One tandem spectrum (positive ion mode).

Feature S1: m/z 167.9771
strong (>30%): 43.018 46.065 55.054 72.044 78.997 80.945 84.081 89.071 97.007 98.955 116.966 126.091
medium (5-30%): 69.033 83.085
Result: Reads as inorganic or metal-containing ion. This scan alone may not settle the call. RT = 113 s CE 35.

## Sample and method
Sample origin: Homo sapiens
MS platform: Thermo Orbitrap Fusion Lumos Tribrid
Sample metadata: time: day 28 after CAR T infusion; material: bone marrow serum; clinical group: leukemia, long-term responder to CD19 CAR T therapy; treatment: CD19 CAR T cell therapy; method: reversed-phase positive; outcome: Long-term responders
Dataset: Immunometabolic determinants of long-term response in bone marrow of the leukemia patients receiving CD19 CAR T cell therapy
